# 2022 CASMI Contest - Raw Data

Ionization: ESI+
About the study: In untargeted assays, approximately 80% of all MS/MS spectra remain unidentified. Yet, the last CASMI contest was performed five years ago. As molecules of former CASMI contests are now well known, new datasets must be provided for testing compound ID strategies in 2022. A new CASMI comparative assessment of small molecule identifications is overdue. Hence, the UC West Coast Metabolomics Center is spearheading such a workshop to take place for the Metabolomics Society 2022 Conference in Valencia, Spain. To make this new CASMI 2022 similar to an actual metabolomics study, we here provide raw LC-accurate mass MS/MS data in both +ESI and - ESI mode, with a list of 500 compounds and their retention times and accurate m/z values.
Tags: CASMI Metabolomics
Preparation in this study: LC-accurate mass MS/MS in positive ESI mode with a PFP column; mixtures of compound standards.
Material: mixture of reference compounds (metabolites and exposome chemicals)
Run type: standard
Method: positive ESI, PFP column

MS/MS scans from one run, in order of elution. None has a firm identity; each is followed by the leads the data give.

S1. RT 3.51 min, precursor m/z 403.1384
78.0465 / 313 (C6H6+•)
79.0541 / 231 (C6H7+)
91.0542 / 222 (C7H7+)
95.0492 / 227 (C6H7O+)
105.0697 / 93 (C8H9+)
106.0410 / 88
107.0488 / 239 (C7H7O+)
115.0542 / 218 (C9H7+)
121.0641 / 99 (C8H9O+)
123.0444 / 586 (C7H7O2+)
124.0516 / 174 (C7H8O2+•)
131.0488 / 78 (C9H7O+)
133.0650 / 76 (C9H9O+)
145.0649 / 211 (C10H9O+)
151.0386 / 74 (C8H7O3+)
152.0471 / 102 (C8H8O3+•)
167.0701 / 1000 (C9H11O3+)
173.0597 / 163 (C11H9O2+)
205.0648 / 162 (C15H9O+)
207.0809 / 170 (C15H11O+)
220.0517 / 99
221.0587 / 171 (C15H9O2+)
235.0753 / 171 (C16H11O2+)
237.0533 / 237
251.0702 / 165 (C16H11O3+)
252.0761 / 88
266.0568 / 73
279.0652 / 94
Result: Ion C21H23O8+, likely [M+H]+ of C21H22O8; structure open.

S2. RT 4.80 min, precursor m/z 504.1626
109.0284 / 437 (C6H5O2+)
115.0539 / 137 (C9H7+)
129.0696 / 138 (C10H9+)
131.0854 / 125 (C10H11+)
141.0697 / 551 (C11H9+)
149.0598 / 246 (C9H9O2+)
155.0852 / 302 (C12H11+)
159.0440 / 229 (C10H7O2+)
159.0803 / 199 (C11H11O+)
161.0596 / 216 (C10H9O2+)
167.0849 / 146 (C13H11+)
169.0645 / 704 (C12H9O+)
173.0964 / 143 (C12H13O+)
179.0700 / 440 (C10H11O3+)
183.0802 / 824 (C13H11O+)
185.0959 / 183 (C13H13O+)
187.0390 / 179 (C11H7O3+)
187.0751 / 504 (C12H11O2+)
197.0596 / 377 (C13H9O2+)
201.0908 / 594 (C13H13O2+)
211.0750 / 647 (C14H11O2+)
215.0700 / 621 (C13H11O3+)
219.0646 / 124 (C12H11O4+)
229.0856 / 1000 (C14H13O3+)
239.0698 / 202 (C15H11O3+)
243.1023 / 124 (C15H15O3+)
257.0807 / 360 (C15H13O4+)
289.1065 / 145 (C16H17O5+)
Result: Ion C22H31ClNO10+, likely [M+NH4]+ of C22H27ClO10; structure open.
Structure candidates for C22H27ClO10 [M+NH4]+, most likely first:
- C=C1C(=O)OC2C1C(OC(=O)C(C)(O)CCl)C(OC(C)=O)C(C(=O)OC)=CCCC1(C)OC21 0.40
- not listed 0.60

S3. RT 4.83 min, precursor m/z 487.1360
53.0389 / 115 (C4H5+)
79.0541 / 82 (C6H7+)
91.0545 / 361 (C7H7+)
93.0104 / 67 (C3H6ClO+)
103.0542 / 302 (C8H7+)
105.0699 / 85 (C8H9+)
115.0541 / 621 (C9H7+)
117.0699 / 96 (C9H9+)
128.0621 / 263 (C10H8+•)
129.0697 / 257 (C10H9+)
131.0491 / 230 (C9H7O+)
131.0856 / 118 (C10H11+)
133.0650 / 88 (C9H9O+)
141.0699 / 1000 (C11H9+)
142.0781 / 85
143.0496 / 104 (C10H7O+)
144.0565 / 70
145.0640 / 83 (C10H9O+)
153.0700 / 224 (C12H9+)
155.0857 / 338 (C12H11+)
157.0653 / 68 (C11H9O+)
159.0447 / 83 (C10H7O2+)
159.0804 / 198 (C11H11O+)
165.0701 / 100 (C13H9+)
169.0646 / 216 (C12H9O+)
173.0965 / 70 (C12H13O+)
183.0805 / 234 (C13H11O+)
221.1534 / 77 (C14H21O2+)
Result: Tentative composition C22H28ClO10+. Another ion of the same compound would help confirm this.

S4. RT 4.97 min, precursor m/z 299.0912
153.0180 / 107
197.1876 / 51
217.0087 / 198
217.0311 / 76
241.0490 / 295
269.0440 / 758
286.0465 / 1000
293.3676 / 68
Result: Tentative composition C17H15O5+. Some main peaks are unassigned, so the spectrum may be mixed.

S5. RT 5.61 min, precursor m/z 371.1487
135.0440 / 1000 (C8H7O2+)
151.0753 / 282 (C9H11O2+)
172.0882 / 104 (C12H12O+•)
173.0598 / 104 (C11H9O2+)
188.0833 / 186 (C12H12O2+•)
189.0909 / 96 (C12H13O2+)
201.0907 / 517 (C13H13O2+)
203.1068 / 181 (C13H15O2+)
231.1014 / 154 (C14H15O3+)
246.1044 / 66
252.0775 / 164 (C16H12O3+•)
261.0912 / 93 (C18H13O2+)
262.0995 / 101 (C18H14O2+•)
267.0659 / 80 (C16H11O4+)
268.0736 / 117 (C16H12O4+•)
277.1223 / 121 (C19H17O2+)
282.0885 / 262 (C17H14O4+•)
283.0973 / 70 (C17H15O4+)
289.0851 / 150 (C19H13O3+)
290.0945 / 66
292.1089 / 119 (C19H16O3+•)
295.0966 / 105 (C18H15O4+)
303.1013 / 99 (C20H15O3+)
304.1097 / 157 (C20H16O3+•)
305.0811 / 75 (C19H13O4+)
305.1177 / 141 (C20H17O3+)
308.1045 / 168 (C19H16O4+•)
320.1040 / 69
Result: [M+H]+ of C21H22O6; best candidate, uncertain: Planinin, COc1ccc(C2OCC3C(c4ccc5c(c4)OCO5)OCC23)cc1OC.
Structure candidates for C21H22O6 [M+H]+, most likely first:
- Planinin, COc1ccc(C2OCC3C(c4ccc5c(c4)OCO5)OCC23)cc1OC 0.65
- not listed 0.35

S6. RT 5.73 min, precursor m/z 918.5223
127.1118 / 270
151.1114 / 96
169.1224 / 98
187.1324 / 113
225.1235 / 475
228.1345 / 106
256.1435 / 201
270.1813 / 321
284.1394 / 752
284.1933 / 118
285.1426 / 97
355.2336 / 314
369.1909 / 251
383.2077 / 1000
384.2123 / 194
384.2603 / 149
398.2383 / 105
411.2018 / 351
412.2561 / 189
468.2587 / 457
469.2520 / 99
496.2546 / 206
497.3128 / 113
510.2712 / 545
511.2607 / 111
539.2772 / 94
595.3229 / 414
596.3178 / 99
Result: Tentative composition C42H80NO20+. A better scan would help confirm this.
